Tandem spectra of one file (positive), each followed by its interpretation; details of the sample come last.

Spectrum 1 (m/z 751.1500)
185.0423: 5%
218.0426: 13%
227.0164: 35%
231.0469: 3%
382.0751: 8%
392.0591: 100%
Formula candidates: C40H31O13S+ 0.08. Retention time: 0.9 min.

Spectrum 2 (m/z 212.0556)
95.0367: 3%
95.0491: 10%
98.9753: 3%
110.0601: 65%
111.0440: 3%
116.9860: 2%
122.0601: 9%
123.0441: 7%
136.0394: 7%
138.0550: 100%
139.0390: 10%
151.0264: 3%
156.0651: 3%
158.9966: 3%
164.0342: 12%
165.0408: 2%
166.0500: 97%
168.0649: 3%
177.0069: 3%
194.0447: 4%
[M+H]+ of C9H9NO5, probably DIMBOA, COc1ccc2c(c1)OC(O)C(=O)N2O. Class: Benzoxazines. Retention time: 1.0 min.
Annotated peaks: 95.0491 C6H7O+; 110.0601 C6H8NO+; 122.0601 C7H8NO+ loss of C2H2O4; 123.0441 C7H7O2+ loss of C2H3NO3; 136.0394 C7H6NO2+ loss of C2H4O3; 138.0550 C7H8NO2+ loss of C2H2O3; 139.0390 C7H7O3+ loss of C2H3NO2; 164.0342 C8H6NO3+ loss of CH4O2; 166.0500 C8H8NO3+ loss of CH2O2
Ranked candidates for C9H9NO5 [M+H]+: 78% DIMBOA, COc1ccc2c(c1)OC(O)C(=O)N2O; 22% none of these

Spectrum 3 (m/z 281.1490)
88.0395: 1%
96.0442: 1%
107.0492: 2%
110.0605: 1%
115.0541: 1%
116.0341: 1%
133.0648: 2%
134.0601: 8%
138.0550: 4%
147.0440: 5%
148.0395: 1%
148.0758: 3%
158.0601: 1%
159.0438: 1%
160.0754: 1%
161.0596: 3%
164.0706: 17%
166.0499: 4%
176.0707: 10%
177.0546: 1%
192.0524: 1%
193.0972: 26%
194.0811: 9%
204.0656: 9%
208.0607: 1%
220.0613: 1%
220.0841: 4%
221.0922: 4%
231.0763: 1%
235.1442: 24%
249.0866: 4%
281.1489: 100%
Ion formula probably C14H21N2O4+. Retention time: 1.0 min.
Annotated peaks: 107.0492 C7H7O+; 110.0605 C6H8NO+; 133.0648 C9H9O+; 134.0601 C8H8NO+; 138.0550 C7H8NO2+; 147.0440 C9H7O2+; 148.0395 C8H6NO2+; 148.0758 C9H10NO+; 160.0754 C10H10NO+; 161.0596 C10H9O2+; 164.0706 C9H10NO2+; 166.0499 C8H8NO3+; 176.0707 C10H10NO2+; 193.0972 C10H13N2O2+ loss of C4H8O2; 194.0811 C10H12NO3+ loss of C4H9NO; 204.0656 C11H10NO3+ loss of C3H11NO; 220.0841 C11H12N2O3+•; 221.0922 C11H13N2O3+ loss of C3H8O; 235.1442 C13H19N2O2+ loss of CH2O2; 281.1489 C14H21N2O4+ precursor
Ranked candidates for C14H20N2O4 [M+H]+: 18% CC(C)NCC(=O)NC(Cc1ccc(O)cc1)C(=O)O; 82% none of these

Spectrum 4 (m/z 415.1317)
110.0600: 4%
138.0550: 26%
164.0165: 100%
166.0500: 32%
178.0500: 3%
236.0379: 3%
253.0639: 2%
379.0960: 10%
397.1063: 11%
Formula candidates: C21H23N2O5S+ 0.51. Top candidate: [M+H]+ of C21H22N2O5S. Under C21H23N2O5S+: assigned ions: 166.0500 C8H8NO3+, 164.0165 C8H6NOS+, 138.0550 C7H8NO2+. Retention time: 1.0 min.

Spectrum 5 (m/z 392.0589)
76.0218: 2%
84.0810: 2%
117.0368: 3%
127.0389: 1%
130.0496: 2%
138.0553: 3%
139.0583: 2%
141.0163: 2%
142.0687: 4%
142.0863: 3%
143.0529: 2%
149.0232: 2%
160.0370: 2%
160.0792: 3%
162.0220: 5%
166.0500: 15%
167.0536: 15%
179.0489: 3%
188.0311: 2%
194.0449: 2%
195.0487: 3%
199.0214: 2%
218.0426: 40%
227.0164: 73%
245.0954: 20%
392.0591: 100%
Ion formula probably C15H15NNaO10+. Retention time: 1.0 min.
Annotated peaks: 138.0553 C7H8NO2+; 166.0500 C8H8NO3+; 218.0426 C9H9NNaO4+; 227.0164 C7H8NaO7+; 392.0591 C15H15NNaO10+ precursor

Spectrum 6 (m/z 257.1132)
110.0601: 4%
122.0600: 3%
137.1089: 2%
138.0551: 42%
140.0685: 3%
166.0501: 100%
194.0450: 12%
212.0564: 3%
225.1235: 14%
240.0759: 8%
[M+H]+ of C11H16N2O5; probably Talaglumetad, CC(N)C(=O)NC1(C(=O)O)CCC2C(C(=O)O)C21 or a near isomer. Class: Carboxylic acids and derivatives. This scan alone may not settle the call. Retention time: 1.0 min.
Annotated peaks: 138.0551 C7H8NO2+; 166.0501 C8H8NO3+ loss of C3H9NO2; 194.0450 C9H8NO4+ loss of C2H9NO
Ranked candidates for C11H16N2O5 [M+H]+: 89% Talaglumetad, CC(N)C(=O)NC1(C(=O)O)CCC2C(C(=O)O)C21; 11% none of these

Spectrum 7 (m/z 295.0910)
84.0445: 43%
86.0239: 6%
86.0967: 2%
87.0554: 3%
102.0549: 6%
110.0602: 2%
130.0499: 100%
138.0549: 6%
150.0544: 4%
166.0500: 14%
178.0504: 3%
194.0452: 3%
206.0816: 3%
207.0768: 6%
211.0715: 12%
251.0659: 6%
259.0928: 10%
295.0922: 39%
C13H15N2O6+; most likely C13H14N2O6 as [M+H]+. No structure assigned. Retention time: 1.1 min.
Annotated peaks: 84.0445 C4H6NO+; 86.0239 C3H4NO2+; 102.0549 C4H8NO2+; 130.0499 C5H8NO3+; 138.0549 C7H8NO2+; 166.0500 C8H8NO3+; 207.0768 C10H11N2O3+ loss of C3H4O3; 211.0715 C9H11N2O4+ loss of C4H4O2; 251.0659 C11H11N2O5+ loss of C2H4O; 295.0922 C13H15N2O6+ precursor

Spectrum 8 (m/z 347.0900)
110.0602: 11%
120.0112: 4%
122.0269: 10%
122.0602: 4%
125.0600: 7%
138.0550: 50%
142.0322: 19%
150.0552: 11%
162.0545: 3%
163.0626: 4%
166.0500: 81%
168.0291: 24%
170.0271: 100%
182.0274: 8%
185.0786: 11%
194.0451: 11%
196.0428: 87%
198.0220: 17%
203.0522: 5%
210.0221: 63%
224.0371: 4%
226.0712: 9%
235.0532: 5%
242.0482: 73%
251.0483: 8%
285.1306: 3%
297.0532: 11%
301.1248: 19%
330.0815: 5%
C13H19N2O7S+; most likely C13H18N2O7S as [M+H]+. No structure assigned. Retention time: 1.1 min.
Annotated peaks: 110.0602 C6H8NO+; 120.0112 C3H6NO2S+; 122.0269 C3H8NO2S+; 125.0600 C7H9O2+; 138.0550 C7H8NO2+; 142.0322 C6H8NOS+; 150.0552 C8H8NO2+; 166.0500 C8H8NO3+; 168.0291 C7H6NO4+; 170.0271 C7H8NO2S+; 182.0274 C8H8NO2S+; 194.0451 C9H8NO4+; 196.0428 C9H10NO2S+; 198.0220 C8H8NO3S+; 203.0522 C12H11OS+; 210.0221 C9H8NO3S+; 226.0712 C10H12NO5+; 235.0532 C11H11N2O2S+; 242.0482 C10H12NO4S+; 251.0483 C11H11N2O3S+ loss of C2H8O4; 297.0532 C12H13N2O5S+ loss of CH6O2

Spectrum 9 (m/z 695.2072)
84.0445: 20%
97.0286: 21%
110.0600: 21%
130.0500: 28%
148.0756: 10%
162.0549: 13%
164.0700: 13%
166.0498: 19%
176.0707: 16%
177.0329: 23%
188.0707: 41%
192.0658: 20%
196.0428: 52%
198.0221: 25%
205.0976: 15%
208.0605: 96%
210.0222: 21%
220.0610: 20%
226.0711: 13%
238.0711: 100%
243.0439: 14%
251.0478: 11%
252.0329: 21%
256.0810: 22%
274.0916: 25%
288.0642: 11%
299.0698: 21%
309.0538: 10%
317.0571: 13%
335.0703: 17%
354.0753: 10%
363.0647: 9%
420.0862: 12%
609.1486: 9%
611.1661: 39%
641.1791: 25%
Low-mass fragments fit 130.0500 C5H8NO3+, 97.0286 C5H5O2+, 84.0445 C4H6NO+. Commonly read as 84.0445 (glutamate or glutamine fragment), though other structures fit. Retention time: 1.1 min.

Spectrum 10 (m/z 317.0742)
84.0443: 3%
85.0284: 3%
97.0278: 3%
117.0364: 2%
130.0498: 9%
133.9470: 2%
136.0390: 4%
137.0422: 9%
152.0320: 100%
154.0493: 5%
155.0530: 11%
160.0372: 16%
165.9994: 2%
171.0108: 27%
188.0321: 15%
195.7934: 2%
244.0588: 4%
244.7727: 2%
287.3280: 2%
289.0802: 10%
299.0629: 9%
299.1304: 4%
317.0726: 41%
Ion formula probably C13H14N2NaO6+. Another ion of the same compound would help confirm this. Retention time: 1.1 min.
Annotated peaks: 130.0498 C5H8NO3+; 136.0390 C7H6NO2+; 152.0320 C5H7NNaO3+; 154.0493 C7H8NO3+; 160.0372 C7H7NNaO2+; 188.0321 C8H7NNaO3+; 244.0588 C11H11NNaO4+ loss of C2H3NO2; 289.0802 C12H14N2NaO5+ loss of CO; 299.0629 C13H12N2NaO5+ loss of H2O; 317.0726 C13H14N2NaO6+ precursor

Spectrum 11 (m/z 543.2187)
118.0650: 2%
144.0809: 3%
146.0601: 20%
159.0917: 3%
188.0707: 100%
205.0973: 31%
Formula candidates: C24H35N2O12+ 0.61. Under C24H35N2O12+: fragment formulas: 205.0973 C11H13N2O2+, 188.0707 C11H10NO2+, 146.0601 C9H8NO+. Retention time: 1.2 min.

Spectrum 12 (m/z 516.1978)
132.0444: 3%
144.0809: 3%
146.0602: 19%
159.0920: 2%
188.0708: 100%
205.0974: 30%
Formula candidates: C25H30N3O9+ 0.35. Retention time: 1.2 min.

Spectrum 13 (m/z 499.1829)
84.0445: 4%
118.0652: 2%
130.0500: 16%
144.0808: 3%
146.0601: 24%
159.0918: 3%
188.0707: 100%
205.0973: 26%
Ion formula probably C24H27N4O8+. Retention time: 1.2 min.
Annotated peaks: 130.0500 C5H8NO3+; 146.0601 C9H8NO+; 188.0707 C11H10NO2+; 205.0973 C11H13N2O2+

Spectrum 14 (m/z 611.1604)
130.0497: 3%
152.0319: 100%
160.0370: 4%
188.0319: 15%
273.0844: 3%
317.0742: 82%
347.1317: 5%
Ion formula probably C26H28N4NaO12+. Class: Carboxylic acids and derivatives. Retention time: 1.2 min.
Annotated peaks: 152.0319 C5H7NNaO3+; 188.0319 C8H7NNaO3+

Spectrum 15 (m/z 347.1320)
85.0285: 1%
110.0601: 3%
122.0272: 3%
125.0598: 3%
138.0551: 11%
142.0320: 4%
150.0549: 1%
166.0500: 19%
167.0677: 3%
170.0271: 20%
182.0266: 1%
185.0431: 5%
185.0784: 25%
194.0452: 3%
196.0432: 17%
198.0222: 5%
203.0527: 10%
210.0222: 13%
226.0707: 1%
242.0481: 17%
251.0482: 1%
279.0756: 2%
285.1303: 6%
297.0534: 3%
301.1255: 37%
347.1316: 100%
Ion formula probably C13H24NaO9+. This scan alone may not settle the call. Retention time: 1.2 min.

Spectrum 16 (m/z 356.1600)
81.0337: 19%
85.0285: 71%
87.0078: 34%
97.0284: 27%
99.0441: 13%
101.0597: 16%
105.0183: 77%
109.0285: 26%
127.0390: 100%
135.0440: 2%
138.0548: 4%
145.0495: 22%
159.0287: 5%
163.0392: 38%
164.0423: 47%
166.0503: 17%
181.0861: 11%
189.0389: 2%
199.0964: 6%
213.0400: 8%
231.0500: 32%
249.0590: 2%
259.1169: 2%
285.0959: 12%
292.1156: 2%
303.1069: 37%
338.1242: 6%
Low-mass fragments fit 127.0390 C6H7O3+, 109.0285 C6H5O2+, 105.0183 C3H5O4+, 101.0597 C5H9O2+, 99.0441 C5H7O2+, 97.0284 C5H5O2+, 87.0078 C3H3O3+, 85.0285 C4H5O2+, 81.0337 C5H5O+. Formula candidates: C19H22N3O4+ 0.25. Retention time: 1.2 min.

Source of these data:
Species: Zea mays
Acquired on: Q-Exactive
Study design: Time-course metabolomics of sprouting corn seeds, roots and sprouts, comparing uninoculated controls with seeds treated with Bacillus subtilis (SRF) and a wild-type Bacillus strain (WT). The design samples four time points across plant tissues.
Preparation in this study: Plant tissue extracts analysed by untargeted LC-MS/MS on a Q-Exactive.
Material: sprout
Treatment: uninoculated control
Time: time point T4
Project: Corn Time Laps II
